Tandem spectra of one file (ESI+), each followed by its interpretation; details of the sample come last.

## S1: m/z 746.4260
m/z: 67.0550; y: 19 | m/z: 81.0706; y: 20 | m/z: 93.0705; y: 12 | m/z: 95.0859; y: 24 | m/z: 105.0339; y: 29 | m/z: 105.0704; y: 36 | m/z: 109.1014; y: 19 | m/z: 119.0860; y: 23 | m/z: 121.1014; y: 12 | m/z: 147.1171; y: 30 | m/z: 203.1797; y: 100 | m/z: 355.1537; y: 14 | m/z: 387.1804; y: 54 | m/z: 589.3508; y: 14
By mass alone: 147.1171 C11H15+, 121.1014 C9H13+, 119.0860 C9H11+, 109.1014 C8H13+, 105.0704 C8H9+, 95.0859 C7H11+, 93.0705 C7H9+. Tentative formulas, best first: C44H60NO9+ 0.29. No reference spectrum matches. CE 27.5.

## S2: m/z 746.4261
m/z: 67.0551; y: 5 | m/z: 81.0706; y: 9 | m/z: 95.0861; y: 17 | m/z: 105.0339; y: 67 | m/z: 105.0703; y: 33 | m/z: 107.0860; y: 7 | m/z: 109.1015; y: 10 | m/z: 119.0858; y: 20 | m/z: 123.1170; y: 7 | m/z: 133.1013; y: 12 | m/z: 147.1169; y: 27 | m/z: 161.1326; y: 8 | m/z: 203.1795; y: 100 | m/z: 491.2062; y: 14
By mass alone: 161.1326 C12H17+, 147.1169 C11H15+, 133.1013 C10H13+, 123.1170 C9H15+, 119.0858 C9H11+, 109.1015 C8H13+, 107.0860 C8H11+, 105.0703 C8H9+, 95.0861 C7H11+. Tentative formulas, best first: C44H60NO9+ 0.44. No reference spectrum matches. CE 27.5.

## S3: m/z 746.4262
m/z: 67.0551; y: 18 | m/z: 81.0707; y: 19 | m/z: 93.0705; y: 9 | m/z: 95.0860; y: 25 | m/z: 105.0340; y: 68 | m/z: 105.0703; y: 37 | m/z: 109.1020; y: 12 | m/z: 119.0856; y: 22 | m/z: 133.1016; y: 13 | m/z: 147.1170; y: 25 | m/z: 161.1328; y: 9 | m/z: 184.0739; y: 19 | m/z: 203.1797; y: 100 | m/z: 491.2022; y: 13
By mass alone: 161.1328 C12H17+, 147.1170 C11H15+, 133.1016 C10H13+, 119.0856 C9H11+, 105.0703 C8H9+, 95.0860 C7H11+, 93.0705 C7H9+. Tentative formulas, best first: C44H60NO9+ 0.31. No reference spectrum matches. CE 27.5.

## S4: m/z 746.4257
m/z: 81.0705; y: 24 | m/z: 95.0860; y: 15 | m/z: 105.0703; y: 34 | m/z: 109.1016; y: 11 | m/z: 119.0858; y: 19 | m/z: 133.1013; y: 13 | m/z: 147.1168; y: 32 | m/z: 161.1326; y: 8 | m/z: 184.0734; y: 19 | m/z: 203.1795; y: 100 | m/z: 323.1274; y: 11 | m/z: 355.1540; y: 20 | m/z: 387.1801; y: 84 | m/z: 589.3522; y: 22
By mass alone: 161.1326 C12H17+, 147.1168 C11H15+, 133.1013 C10H13+, 119.0858 C9H11+, 109.1016 C8H13+, 105.0703 C8H9+, 95.0860 C7H11+. Tentative formulas, best first: C44H60NO9+ 0.30. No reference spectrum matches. CE 27.5.

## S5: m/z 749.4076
m/z: 61.0293; y: 4; id: C2H5O2+ | m/z: 67.0551; y: 5; id: C5H7+ | m/z: 73.0292; y: 3; id: C3H5O2+ | m/z: 79.0549; y: 5; id: C6H7+ | m/z: 81.0706; y: 5; id: C6H9+ | m/z: 85.0291; y: 4; id: C4H5O2+ | m/z: 91.0548; y: 4; id: C7H7+ | m/z: 93.0704; y: 4; id: C7H9+ | m/z: 97.0288; y: 3; id: C5H5O2+ | m/z: 107.0861; y: 4; id: C8H11+ | m/z: 135.1169; y: 4; id: C10H15+ | m/z: 439.1939; y: 10; id: C20H32NaO9+ | m/z: 551.2825; y: 5; id: C27H44NaO10+ (loss of C11H18O3) | m/z: 749.4077; y: 100; id: C38H62NaO13+ precursor
Best ion formula, uncertain: C38H62NaO13+. CE 27.5.

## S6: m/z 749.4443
m/z: 61.0293; y: 5; id: C2H5O2+ | m/z: 67.0550; y: 4; id: C5H7+ | m/z: 69.0344; y: 3; id: C4H5O+ | m/z: 73.0293; y: 3; id: C3H5O2+ | m/z: 81.0341; y: 3; id: C5H5O+ | m/z: 81.0705; y: 5; id: C6H9+ | m/z: 85.0291; y: 5; id: C4H5O2+ | m/z: 91.0396; y: 4; id: C3H7O3+ | m/z: 95.0862; y: 4; id: C7H11+ | m/z: 97.0289; y: 4; id: C5H5O2+ | m/z: 105.0340; y: 9; id: C7H5O+ | m/z: 469.2052; y: 10; id: C21H34NaO10+ | m/z: 521.3091; y: 5; id: C27H46NaO8+ | m/z: 749.4442; y: 100; id: C39H66NaO12+ precursor
C39H66NaO12+; most likely C39H66O12 as [M+Na]+. No structure assigned. CE 27.5.

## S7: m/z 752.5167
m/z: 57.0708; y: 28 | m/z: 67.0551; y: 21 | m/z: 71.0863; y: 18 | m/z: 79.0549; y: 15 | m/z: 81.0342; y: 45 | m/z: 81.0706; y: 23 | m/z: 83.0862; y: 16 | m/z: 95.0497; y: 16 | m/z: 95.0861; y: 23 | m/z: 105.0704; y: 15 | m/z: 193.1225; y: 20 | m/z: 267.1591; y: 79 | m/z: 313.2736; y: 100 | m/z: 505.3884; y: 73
By mass alone: 105.0704 C8H9+, 95.0861 C7H11+, 95.0497 C6H7O+. No formula scored well. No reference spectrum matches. CE 27.5.

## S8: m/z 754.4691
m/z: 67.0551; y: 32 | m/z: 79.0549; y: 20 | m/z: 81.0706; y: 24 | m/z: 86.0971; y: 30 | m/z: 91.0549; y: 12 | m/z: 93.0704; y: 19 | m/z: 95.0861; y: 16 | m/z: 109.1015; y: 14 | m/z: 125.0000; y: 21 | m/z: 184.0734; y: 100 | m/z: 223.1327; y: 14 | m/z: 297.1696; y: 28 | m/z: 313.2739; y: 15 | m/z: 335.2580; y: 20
By mass alone: 109.1015 C8H13+, 95.0861 C7H11+, 93.0704 C7H9+, 91.0549 C7H7+, 86.0971 C5H12N+. No formula scored well. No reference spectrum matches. CE 27.5.

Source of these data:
Study organism: Schisandra chinensis
Acquired on: Q Exactive
Data set: Reference metabolome of Schisandra chinensis, several tissues, redundant spectra removed
